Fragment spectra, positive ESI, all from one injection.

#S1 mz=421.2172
msms = {70.0650: (100, "C4H8N+"), 86.0985: 18, 116.0711: (54, "C5H10NO2+"), 120.0803: (24, "C8H10N+"), 130.0634: 11, 192.1370: 11, 214.1233: (20, "C14H16NO+"), 222.0913: (86, "C15H12NO+ (C10H17NO3 lost)"), 223.0943: 19, 244.1316: 10, 259.1688: (11, "C17H23O2+ (C8H6N2O2 lost)"), 260.1402: (13, "C16H20O3+•"), 261.1986: 13, 277.1659: 22, 290.1741: 13, 375.2623: 18, 400.1328: 13, 419.2627: 19}
Result: Best ion formula, uncertain: C25H29N2O4+. This ion alone may not settle the call. Elutes at 1291 s.

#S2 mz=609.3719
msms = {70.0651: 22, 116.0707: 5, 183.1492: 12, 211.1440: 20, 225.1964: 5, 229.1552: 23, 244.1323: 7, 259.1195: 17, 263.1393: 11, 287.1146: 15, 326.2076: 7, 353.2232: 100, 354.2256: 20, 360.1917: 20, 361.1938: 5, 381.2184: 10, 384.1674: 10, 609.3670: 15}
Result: By mass alone: 116.0707 C5H10NO2+, 70.0651 C4H8N+. No formula scored well. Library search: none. Elutes at 1311 s.

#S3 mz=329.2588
msms = {70.0649: (33, "C4H8N+"), 85.1022: (8, "C6H13+"), 112.0870: (15, "C5H10N3+"), 115.0861: (15, "C5H11N2O+"), 116.0708: (36, "C5H10NO2+"), 158.0930: (47, "C6H12N3O2+ (C10H21NO lost)"), 175.1190: (32, "C6H15N4O2+ (C10H18O lost)"), 210.1023: 11, 210.1276: 21, 226.2161: (9, "C14H28NO+ (C2H5N3O2 lost)"), 239.1661: 11, 240.1748: 18, 269.2227: (19, "C15H29N2O2+ (CH4N2O lost)"), 270.2068: (91, "C15H28NO3+ (CH5N3 lost)"), 271.2104: 18, 312.2284: (37, "C16H30N3O3+ (NH3 lost)"), 313.2328: 8, 329.2553: (100, "C16H33N4O3+ (precursor)")}
Result: [M+H]+ of C16H32N4O3; a weak lead is C10:0 N-Acyl Arginine, CCCCCCCCCC(=O)NC(CCCNC(=N)N)C(=O)O or something close to it. The candidate was generated in silico. Likely class: Carboxylic acids and derivatives. Elutes at 1306 s.
Ranked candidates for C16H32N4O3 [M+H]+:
- C10:0 N-Acyl Arginine, CCCCCCCCCC(=O)NC(CCCNC(=N)N)C(=O)O (in silico): 0.76
- none of these: 0.24

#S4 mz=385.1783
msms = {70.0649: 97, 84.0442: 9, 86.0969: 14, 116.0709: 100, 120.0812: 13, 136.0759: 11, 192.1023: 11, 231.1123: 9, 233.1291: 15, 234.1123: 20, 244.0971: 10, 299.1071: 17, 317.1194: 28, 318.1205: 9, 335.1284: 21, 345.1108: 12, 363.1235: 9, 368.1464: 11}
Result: By mass alone: 136.0759 C8H10NO+, 120.0812 C8H10N+, 116.0709 C5H10NO2+, 86.0969 C5H12N+, 84.0442 C4H6NO+, 70.0649 C4H8N+. No formula scored well. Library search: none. Elutes at 1284 s.

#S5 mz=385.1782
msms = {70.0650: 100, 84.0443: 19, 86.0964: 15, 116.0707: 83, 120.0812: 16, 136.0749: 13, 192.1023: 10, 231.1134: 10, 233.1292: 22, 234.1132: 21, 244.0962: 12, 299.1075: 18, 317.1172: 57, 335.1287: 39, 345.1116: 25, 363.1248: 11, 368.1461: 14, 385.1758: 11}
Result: By mass alone: 120.0812 C8H10N+, 116.0707 C5H10NO2+, 86.0964 C5H12N+, 84.0443 C4H6NO+, 70.0650 C4H8N+. No formula scored well. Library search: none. Elutes at 1283 s.

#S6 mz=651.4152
msms = {70.0646: (7, "C4H8N+"), 72.0808: (6, "C4H10N+"), 86.0963: (18, "C5H12N+"), 211.1443: 3, 215.1392: (100, "C10H19N2O3+"), 216.1421: 14, 229.1555: (5, "C11H21N2O3+"), 244.1293: (10, "C10H18N3O4+"), 296.1977: (7, "C15H26N3O3+"), 324.1920: (16, "C16H26N3O4+"), 325.1943: 3, 328.2241: (7, "C16H30N3O4+"), 606.3004: 3}
Result: Best ion formula, uncertain: C32H55N6O8+. Elutes at 1313 s.

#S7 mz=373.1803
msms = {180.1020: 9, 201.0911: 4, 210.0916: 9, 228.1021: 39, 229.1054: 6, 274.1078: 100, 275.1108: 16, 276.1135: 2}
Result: Tentative formulas, best first: C20H25N2O5+ 0.24. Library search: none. Elutes at 1303 s.

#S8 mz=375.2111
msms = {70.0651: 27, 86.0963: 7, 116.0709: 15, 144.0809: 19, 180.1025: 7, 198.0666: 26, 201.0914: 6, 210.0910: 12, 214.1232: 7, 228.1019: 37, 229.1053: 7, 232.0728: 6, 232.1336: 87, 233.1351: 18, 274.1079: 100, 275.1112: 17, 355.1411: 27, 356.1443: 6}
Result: By mass alone: 144.0809 C10H10N+, 116.0709 C5H10NO2+, 86.0963 C5H12N+, 70.0651 C4H8N+. No formula scored well. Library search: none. Elutes at 1291 s.

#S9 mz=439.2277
msms = {70.0650: 2, 159.0808: 3, 217.1224: 2, 222.0916: (100, "C15H12NO+"), 223.0951: 16, 228.1028: 2, 235.1333: 2, 239.0943: (10, "C15H13NO2+•"), 240.0997: 2, 274.1080: (6, "C15H16NO4+ (C10H15NO lost)"), 313.1189: (16, "C17H17N2O4+ (C8H14O lost)"), 314.1215: 3}
Result: Best ion formula, uncertain: C25H31N2O5+. Elutes at 1287 s.

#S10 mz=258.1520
msms = {86.0960: (15, "C5H12N+ (C11H8O2 lost)"), 105.0703: (6, "C8H9+ (C8H11NO2 lost)"), 114.0916: (5, "C6H12NO+ (C10H8O lost)"), 120.0809: (51, "C8H10N+ (C8H10O2 lost)"), 130.0652: (7, "C9H8N+ (C7H12O2 lost)"), 184.1122: (100, "C13H14N+ (C3H6O2 lost)"), 185.1158: 15, 188.1443: (18, "C13H18N+ (C3H2O2 lost)"), 194.0964: (7, "C14H12N+ (C2H8O2 lost)"), 212.1069: (10, "C14H14NO+ (C2H6O lost)"), 214.0563: 8, 214.0870: (26, "C13H12NO2+ (C3H8 lost)"), 215.0895: 7, 216.1385: (10, "C14H18NO+ (C2H2O lost)"), 226.1229: (10, "C15H16NO+ (CH4O lost)"), 228.1024: (7, "C14H14NO2+ (C2H6 lost)"), 233.1667: 5, 258.1493: (5, "C16H20NO2+ (precursor)")}
Result: Likely formula C16H19NO2 ([M+H]+, ion C16H20NO2+). Elutes at 1289 s.

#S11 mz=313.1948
msms = {70.0652: (3, "C4H8N+"), 79.0539: (1, "C6H7+"), 86.0961: (2, "C5H12N+"), 103.0544: (4, "C8H7+"), 105.0694: (1, "C8H9+"), 107.0493: (5, "C7H7O+"), 116.0710: (1, "C5H10NO2+ (C14H15N lost)"), 131.0495: (5, "C9H7O+ (C10H18N2O lost)"), 133.0322: 2, 165.1392: (13, "C10H17N2+ (C9H8O2 lost)"), 166.1432: 1, 178.1597: (2, "C12H20N+ (C7H5NO2 lost)"), 231.1243: 2, 239.0943: 1, 267.1860: (2, "C18H23N2+ (CH2O2 lost)"), 270.1861: (3, "C18H24NO+ (HNCO lost)"), 275.1150: 2, 313.1914: (100, "C19H25N2O2+ (precursor)")}
Result: Best ion formula, uncertain: C19H25N2O2+. Elutes at 1294 s.

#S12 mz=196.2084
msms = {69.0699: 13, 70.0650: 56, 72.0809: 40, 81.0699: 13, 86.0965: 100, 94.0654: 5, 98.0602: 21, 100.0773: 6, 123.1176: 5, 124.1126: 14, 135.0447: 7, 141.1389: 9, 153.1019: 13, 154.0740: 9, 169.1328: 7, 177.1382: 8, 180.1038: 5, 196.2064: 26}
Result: Tentative formulas, best first: C13H26N+ 0.50. Top candidate: [M+H]+ of C13H25N. Assuming C13H26N+: fragment formulas: 124.1126 C8H14N+, 123.1176 C9H15+, 86.0965 C5H12N+, 81.0699 C6H9+, 72.0809 C4H10N+, 70.0650 C4H8N+, 69.0699 C5H9+. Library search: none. Elutes at 1309 s.

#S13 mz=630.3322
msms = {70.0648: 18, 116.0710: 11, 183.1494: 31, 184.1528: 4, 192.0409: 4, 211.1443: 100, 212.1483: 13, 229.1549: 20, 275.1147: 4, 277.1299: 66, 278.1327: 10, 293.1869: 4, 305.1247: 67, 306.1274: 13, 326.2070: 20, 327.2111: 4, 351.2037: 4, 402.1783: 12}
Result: By mass alone: 116.0710 C5H10NO2+, 70.0648 C4H8N+. No formula scored well. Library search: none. Elutes at 1308 s.

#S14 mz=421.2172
msms = {70.0652: (52, "C4H8N+"), 86.0957: (13, "C5H12N+"), 107.0490: (8, "C7H7O+"), 116.0701: (18, "C5H10NO2+"), 120.0807: (12, "C8H10N+"), 214.1215: 10, 215.1267: 8, 218.1178: (12, "C13H16NO2+"), 220.1134: 7, 222.0918: (100, "C15H12NO+ (C10H17NO3 lost)"), 223.0961: 11, 229.1563: 10, 259.1695: (7, "C17H23O2+ (C8H6N2O2 lost)"), 277.1357: 9, 290.1758: (7, "C17H24NO3+ (C8H5NO lost)"), 374.2218: 7, 400.1312: 7, 419.2593: 15}
Result: Best ion formula, uncertain: C25H29N2O4+. This ion alone may not settle the call. Elutes at 1289 s.

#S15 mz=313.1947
msms = {70.0650: (1, "C4H8N+"), 79.0540: (1, "C6H7+"), 86.0969: (1, "C5H12N+"), 103.0543: (4, "C8H7+"), 105.0708: (1, "C8H9+"), 107.0490: (4, "C7H7O+"), 116.0714: (1, "C5H10NO2+ (C14H15N lost)"), 120.0797: 1, 131.0494: (5, "C9H7O+ (C10H18N2O lost)"), 133.0323: 1, 165.1390: (15, "C10H17N2+ (C9H8O2 lost)"), 166.1420: 1, 178.1600: (1, "C12H20N+ (C7H5NO2 lost)"), 231.1248: (1, "C14H17NO2+•"), 267.1867: (2, "C18H23N2+ (CH2O2 lost)"), 275.1145: 1, 277.1298: 1, 313.1915: 100}
Result: Best ion formula, uncertain: C19H25N2O2+. Elutes at 1295 s.

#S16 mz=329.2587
msms = {70.0651: (28, "C4H8N+"), 71.0852: (4, "C5H11+"), 72.0802: (6, "C4H10N+"), 95.0857: (4, "C7H11+"), 112.0869: (17, "C5H10N3+"), 114.1028: (8, "C5H12N3+"), 115.0868: (19, "C5H11N2O+"), 116.0709: (30, "C5H10NO2+"), 155.1430: (5, "C10H19O+ (C6H14N4O2 lost)"), 158.0927: (52, "C6H12N3O2+ (C10H21NO lost)"), 175.1192: (35, "C6H15N4O2+ (C10H18O lost)"), 226.2170: (11, "C14H28NO+ (C2H5N3O2 lost)"), 269.2227: (18, "C15H29N2O2+ (CH4N2O lost)"), 270.2067: (84, "C15H28NO3+ (CH5N3 lost)"), 271.2099: 17, 312.2285: (43, "C16H30N3O3+ (NH3 lost)"), 313.2314: 11, 329.2553: (100, "C16H33N4O3+ (precursor)")}
Result: [M+H]+ of C16H32N4O3; a weak lead is C10:0 N-Acyl Arginine, CCCCCCCCCC(=O)NC(CCCNC(=N)N)C(=O)O or something close to it. The candidate was generated in silico. Likely class: Carboxylic acids and derivatives. Elutes at 1307 s.
Ranked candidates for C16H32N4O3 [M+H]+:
- C10:0 N-Acyl Arginine, CCCCCCCCCC(=O)NC(CCCNC(=N)N)C(=O)O (in silico): 0.78
- none of these: 0.22

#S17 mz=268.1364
msms = {86.0961: (3, "C5H12N+ (C12H6O2 lost)"), 180.0818: (5, "C13H10N+ (C4H8O2 lost)"), 181.0892: (6, "C13H11N+•"), 194.0956: 5, 197.1071: 4, 207.1038: 2, 208.0752: (2, "C14H10NO+ (C3H8O lost)"), 208.1108: 4, 209.1205: (13, "C15H15N+•"), 210.1278: (22, "C15H16N+ (C2H2O2 lost)"), 211.1315: 3, 222.1280: (4, "C16H16N+ (CH2O2 lost)"), 223.0871: 4, 225.1025: 57, 238.1226: (13, "C16H16NO+ (CH2O lost)"), 250.1231: (18, "C17H16NO+ (H2O lost)"), 251.1260: 4, 268.1334: (100, "C17H18NO2+ (precursor)")}
Result: Likely formula C17H17NO2 ([M+H]+, ion C17H18NO2+). Elutes at 1303 s.

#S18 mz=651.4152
msms = {70.0651: (7, "C4H8N+"), 72.0804: 4, 86.0964: (17, "C5H12N+"), 211.1447: 3, 215.1395: (100, "C10H19N2O3+"), 216.1424: 12, 229.1539: 2, 244.1289: (7, "C10H18N3O4+"), 296.1982: 7, 324.1933: 15, 325.1949: 3, 328.2235: (5, "C16H30N3O4+"), 606.3021: 3}
Result: Best ion formula, uncertain: C32H55N6O8+. Elutes at 1315 s.

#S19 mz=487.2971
msms = {70.0650: (24, "C4H8N+"), 132.0806: (7, "C9H10N+"), 188.1436: (42, "C13H18N+"), 189.1464: 7, 197.1650: 4, 215.1392: (100, "C10H19N2O3+"), 216.1420: 13, 217.1705: (5, "C14H21N2+"), 225.1597: (9, "C12H21N2O2+"), 229.1339: (43, "C14H17N2O+"), 230.1367: 6, 245.1651: (80, "C15H21N2O+"), 246.1680: 11, 257.1290: (16, "C15H17N2O2+"), 273.1602: (53, "C16H21N2O2+"), 274.1632: 10, 374.2079: (36, "C20H28N3O4+ (C6H11NO lost)"), 375.2101: 8}
Result: Likely formula C26H38N4O5 ([M+H]+, ion C26H39N4O5+). A better scan would help confirm this. Elutes at 1292 s.

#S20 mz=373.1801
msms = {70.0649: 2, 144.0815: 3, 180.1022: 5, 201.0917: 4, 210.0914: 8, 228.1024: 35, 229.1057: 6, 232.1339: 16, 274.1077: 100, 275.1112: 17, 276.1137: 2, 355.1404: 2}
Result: Tentative formulas, best first: C20H25N2O5+ 0.56. Top candidate: [M+H]+ of C20H24N2O5. Assuming C20H25N2O5+: fragments: 274.1077 C15H16NO4+, 232.1339 C14H18NO2+, 228.1024 C14H14NO2+, 210.0914 C14H12NO+, 201.0917 C13H13O2+, 180.1022 C10H14NO2+. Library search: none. Elutes at 1294 s.

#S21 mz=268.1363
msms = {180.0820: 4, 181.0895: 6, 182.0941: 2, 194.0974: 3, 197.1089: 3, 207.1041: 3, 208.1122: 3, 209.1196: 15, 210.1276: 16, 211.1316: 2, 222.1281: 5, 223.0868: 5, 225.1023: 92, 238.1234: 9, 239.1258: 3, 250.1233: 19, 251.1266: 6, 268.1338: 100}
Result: Likely formula C17H17NO2 ([M+H]+, ion C17H18NO2+). Elutes at 1305 s.

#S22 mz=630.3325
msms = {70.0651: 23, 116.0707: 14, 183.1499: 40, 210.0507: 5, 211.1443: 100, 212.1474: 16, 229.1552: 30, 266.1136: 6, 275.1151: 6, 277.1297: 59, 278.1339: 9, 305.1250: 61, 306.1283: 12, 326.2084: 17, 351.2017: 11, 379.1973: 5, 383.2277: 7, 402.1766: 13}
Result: By mass alone: 116.0707 C5H10NO2+, 70.0651 C4H8N+. No formula scored well. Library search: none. Elutes at 1306 s.

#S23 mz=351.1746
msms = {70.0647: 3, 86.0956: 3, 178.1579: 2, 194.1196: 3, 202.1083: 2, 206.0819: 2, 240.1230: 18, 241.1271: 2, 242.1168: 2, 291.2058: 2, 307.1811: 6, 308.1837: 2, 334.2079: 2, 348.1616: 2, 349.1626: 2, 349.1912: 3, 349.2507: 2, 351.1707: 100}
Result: Mass differences fit CO2 to 307.1811. By mass alone: 70.0647 C4H8N+. No formula scored well. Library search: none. Elutes at 1313 s.

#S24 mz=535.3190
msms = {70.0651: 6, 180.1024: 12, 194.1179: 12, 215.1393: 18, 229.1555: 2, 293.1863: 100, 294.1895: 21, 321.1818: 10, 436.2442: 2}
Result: By mass alone: 70.0651 C4H8N+. Tentative formulas, best first: C27H43N4O7+ 0.10. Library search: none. Elutes at 1299 s.

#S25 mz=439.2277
msms = {70.0651: 3, 159.0809: 2, 178.1593: 3, 217.1234: 3, 222.0917: (100, "C15H12NO+"), 223.0952: 18, 228.1021: 3, 239.0945: (11, "C15H13NO2+•"), 240.0986: 2, 274.1078: (5, "C15H16NO4+ (C10H15NO lost)"), 313.1184: (15, "C17H17N2O4+ (C8H14O lost)"), 314.1219: 3}
Result: Best ion formula, uncertain: C25H31N2O5+. Elutes at 1286 s.

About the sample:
MS platform: maXis
Preparation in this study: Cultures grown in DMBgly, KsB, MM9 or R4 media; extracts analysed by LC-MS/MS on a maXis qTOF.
This injection: medium: MM9; run type: medium control
Study: Dataset Creation from GNPS Molcular Networking - Pseudomonas, streptomycetes, and Nocardia spp.
